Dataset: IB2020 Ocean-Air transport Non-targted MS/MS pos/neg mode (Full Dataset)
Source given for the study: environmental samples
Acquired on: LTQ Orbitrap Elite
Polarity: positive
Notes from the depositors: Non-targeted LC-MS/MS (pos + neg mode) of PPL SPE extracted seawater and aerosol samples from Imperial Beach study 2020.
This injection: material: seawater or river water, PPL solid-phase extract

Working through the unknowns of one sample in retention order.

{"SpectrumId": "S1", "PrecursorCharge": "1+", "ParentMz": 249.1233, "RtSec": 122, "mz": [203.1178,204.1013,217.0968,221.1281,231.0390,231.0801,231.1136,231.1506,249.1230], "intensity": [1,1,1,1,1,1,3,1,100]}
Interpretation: Likely formula C13H16N2O3 ([M+H]+, ion C13H17N2O3+).

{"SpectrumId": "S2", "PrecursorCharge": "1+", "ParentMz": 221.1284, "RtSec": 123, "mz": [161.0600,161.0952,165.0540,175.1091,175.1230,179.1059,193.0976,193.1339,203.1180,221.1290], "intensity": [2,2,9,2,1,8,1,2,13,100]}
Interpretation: Neutral losses: H2O to 203.1180, CO to 193.1339, C2H4 to 193.0976, CH2O2 to 175.1230.

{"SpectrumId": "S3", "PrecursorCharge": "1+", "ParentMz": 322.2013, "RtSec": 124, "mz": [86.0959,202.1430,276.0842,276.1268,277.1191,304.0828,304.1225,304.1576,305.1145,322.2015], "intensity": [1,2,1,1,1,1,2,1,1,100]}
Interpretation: Tentative composition C18H28NO4+. A better scan would help confirm this.

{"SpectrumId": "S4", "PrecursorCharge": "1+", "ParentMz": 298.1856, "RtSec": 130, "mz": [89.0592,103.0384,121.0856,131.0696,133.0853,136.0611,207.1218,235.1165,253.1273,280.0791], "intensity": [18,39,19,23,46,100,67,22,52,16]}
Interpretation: Likely formula C12H24O7 ([M+NH4]+, ion C12H28NO7+). (p = 0.79).
Peaks:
  89.0592: C4H9O2+
  103.0384: C4H7O3+
  121.0856: C5H13O3+
  131.0696: C6H11O3+
  133.0853: C6H13O3+
  207.1218: C9H19O5+ (C3H9NO2 lost)
  235.1165: C10H19O6+ (C2H9NO lost)
  253.1273: C10H21O7+ (C2H7N lost)
Chance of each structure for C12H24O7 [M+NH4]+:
  CCOC(=O)COCCOCCOCCOCCO, p=0.26
  something else, p=0.74

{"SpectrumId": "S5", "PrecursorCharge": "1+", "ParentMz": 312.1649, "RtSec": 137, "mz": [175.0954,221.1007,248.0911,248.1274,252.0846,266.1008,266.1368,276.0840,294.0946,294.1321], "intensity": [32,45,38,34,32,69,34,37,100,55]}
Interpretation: Tentative composition C12H26NO8+. A better scan would help confirm this.

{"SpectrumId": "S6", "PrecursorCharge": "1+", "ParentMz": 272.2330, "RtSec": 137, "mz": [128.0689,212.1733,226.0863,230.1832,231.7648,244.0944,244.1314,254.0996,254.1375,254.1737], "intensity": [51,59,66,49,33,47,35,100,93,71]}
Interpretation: Tentative composition C14H30N3O2+. A better scan would help confirm this.

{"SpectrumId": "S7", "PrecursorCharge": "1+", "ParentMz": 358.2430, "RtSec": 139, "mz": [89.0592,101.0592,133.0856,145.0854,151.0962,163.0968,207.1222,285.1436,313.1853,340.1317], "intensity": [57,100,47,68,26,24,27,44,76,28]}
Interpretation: Likely formula C15H32O8 ([M+NH4]+, ion C15H36NO8+). (p = 0.82).
Peaks:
  89.0592: C4H9O2+
  101.0592: C5H9O2+
  133.0856: C6H13O3+
  145.0854: C7H13O3+
  151.0962: C6H15O4+
  313.1853: C13H29O8+ (C2H7N lost)

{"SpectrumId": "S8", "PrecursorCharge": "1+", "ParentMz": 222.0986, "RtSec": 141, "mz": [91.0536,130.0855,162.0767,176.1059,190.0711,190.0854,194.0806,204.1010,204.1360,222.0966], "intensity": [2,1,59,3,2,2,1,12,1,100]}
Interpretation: Tentative composition C9H12N5O2+. (p = 0.66).
Peaks:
  162.0767: C7H8N5+ (C2H4O2 lost)
  222.0966: C9H12N5O2+ (precursor)
Chance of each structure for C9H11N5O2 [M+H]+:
  methyl 2-(7H-purin-6-ylamino)propanoate, COC(=O)C(C)Nc1ncnc2nc[nH]c12, p=0.10
  something else, p=0.90

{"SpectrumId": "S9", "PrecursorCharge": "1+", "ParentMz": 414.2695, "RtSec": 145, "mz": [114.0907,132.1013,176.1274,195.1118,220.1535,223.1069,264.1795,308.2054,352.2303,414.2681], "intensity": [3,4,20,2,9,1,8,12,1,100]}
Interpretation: Likely formula C18H39NO9 ([M+H]+, ion C18H40NO9+). (p = 0.82).
Peaks:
  114.0907: C6H12NO+
  132.1013: C6H14NO2+
  176.1274: C8H18NO3+
  220.1535: C10H22NO4+
  264.1795: C12H26NO5+
  308.2054: C14H30NO6+
  414.2681: C18H40NO9+ (precursor)
Chance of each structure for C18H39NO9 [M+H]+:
  OCCOCCOCCNCCOCCOCCOCCOCCOCCO, p=0.19
  OCCOCCOCCN(CCOCCOCCO)CCOCCOCCO, p=0.11
  OCCOCCOCCOCCOCCN(CCOCCO)CCOCCO (in silico), p=0.03
  something else, p=0.67

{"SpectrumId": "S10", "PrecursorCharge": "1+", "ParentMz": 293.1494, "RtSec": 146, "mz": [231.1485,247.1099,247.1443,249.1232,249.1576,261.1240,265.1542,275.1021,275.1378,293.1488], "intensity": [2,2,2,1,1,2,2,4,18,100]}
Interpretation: Tentatively Epiderstatin, CC1CC(C)C(O)=NC1=CC(=O)CC1CC(=O)N=C(O)C1 (C15H20N2O4, [M+H]+). (p = 0.56).
Peaks:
  231.1485: C14H19N2O+ (CH2O3 lost)
  249.1232: C13H17N2O3+ (C2H4O lost)
  265.1542: C14H21N2O3+ (CO lost)
  275.1378: C15H19N2O3+ (H2O lost)
  293.1488: C15H21N2O4+ (precursor)
Chance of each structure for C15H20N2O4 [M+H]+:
  Epiderstatin, CC1CC(C)C(O)=NC1=CC(=O)CC1CC(=O)N=C(O)C1, p=0.56
  CC1(C)CC(=N)C(=C(O)CC2CC(=O)NC(=O)C2)C(=O)C1, p=0.03
  something else, p=0.41

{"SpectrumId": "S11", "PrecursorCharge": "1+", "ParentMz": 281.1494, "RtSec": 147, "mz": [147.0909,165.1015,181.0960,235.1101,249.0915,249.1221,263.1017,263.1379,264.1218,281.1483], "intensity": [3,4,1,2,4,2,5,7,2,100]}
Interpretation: Tentative composition C14H21N2O4+. (p = 0.78).
Peaks:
  147.0909: C9H11N2+
  165.1015: C9H13N2O+
  181.0960: C9H13N2O2+
  249.1221: C13H17N2O3+ (CH4O lost)
  263.1379: C14H19N2O3+ (H2O lost)
  264.1218: C14H18NO4+ (NH3 lost)
  281.1483: C14H21N2O4+ (precursor)

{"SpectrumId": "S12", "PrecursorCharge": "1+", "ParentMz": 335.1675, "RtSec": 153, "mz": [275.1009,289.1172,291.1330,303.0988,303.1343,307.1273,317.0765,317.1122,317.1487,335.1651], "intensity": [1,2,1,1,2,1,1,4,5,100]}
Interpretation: The ion is C13H28NaO8+. This ion alone may not settle the call.

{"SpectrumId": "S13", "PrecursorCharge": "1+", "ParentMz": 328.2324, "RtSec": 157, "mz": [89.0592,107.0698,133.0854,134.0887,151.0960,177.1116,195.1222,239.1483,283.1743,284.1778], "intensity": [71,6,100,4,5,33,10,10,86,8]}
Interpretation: Tentatively CCOCCOCCOCCOCCOCCOCCO (C14H30O7, [M+NH4]+). Class: Organooxygen compounds. (p = 0.63).
Peaks:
  89.0592: C4H9O2+
  107.0698: C4H11O3+
  133.0854: C6H13O3+
  151.0960: C6H15O4+
  177.1116: C8H17O4+
  195.1222: C8H19O5+
  239.1483: C10H23O6+ (C4H11NO lost)
  283.1743: C12H27O7+ (C2H7N lost)
Chance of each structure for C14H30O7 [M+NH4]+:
  CCOCCOCCOCCOCCOCCOCCO, p=0.63
  something else, p=0.37

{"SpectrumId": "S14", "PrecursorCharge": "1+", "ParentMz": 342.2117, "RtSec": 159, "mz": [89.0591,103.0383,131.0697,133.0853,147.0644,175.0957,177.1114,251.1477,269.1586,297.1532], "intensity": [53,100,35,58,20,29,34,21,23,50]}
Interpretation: Tentatively CCOC(=O)COCCOCCOCCOCCOCCO or a related isomer (C14H28O8, [M+NH4]+). (p = 0.51).
Peaks:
  89.0591: C4H9O2+
  103.0383: C4H7O3+
  131.0697: C6H11O3+
  133.0853: C6H13O3+
  147.0644: C6H11O4+
  175.0957: C8H15O4+
  177.1114: C8H17O4+
  251.1477: C11H23O6+ (C3H9NO2 lost)
  269.1586: C11H25O7+ (C3H7NO lost)
  297.1532: C12H25O8+ (C2H7N lost)
Chance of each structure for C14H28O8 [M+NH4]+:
  CCOC(=O)COCCOCCOCCOCCOCCO, p=0.42
  something else, p=0.58

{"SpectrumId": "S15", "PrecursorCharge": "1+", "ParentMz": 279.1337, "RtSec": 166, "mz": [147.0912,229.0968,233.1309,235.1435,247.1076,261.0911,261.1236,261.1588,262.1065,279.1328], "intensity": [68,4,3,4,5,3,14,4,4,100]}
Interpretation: Likely alpha-ribazole, Cc1cc2ncn(C3OC(CO)C(O)C3O)c2cc1C (C14H18N2O4, [M+H]+). (p = 0.79).
Peaks:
  147.0912: C9H11N2+ from *n1cnc2cc(C)c(C)cc21
  229.0968: C13H13N2O2+ (CH6O2 lost)
  235.1435: C13H19N2O2+ (CO2 lost)
  247.1076: C13H15N2O3+ (CH4O lost)
  262.1065: C14H16NO4+ (NH3 lost)
  279.1328: C14H19N2O4+ (precursor)
Chance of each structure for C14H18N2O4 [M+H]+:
  alpha-ribazole, Cc1cc2ncn(C3OC(CO)C(O)C3O)c2cc1C, p=0.79
  something else, p=0.21
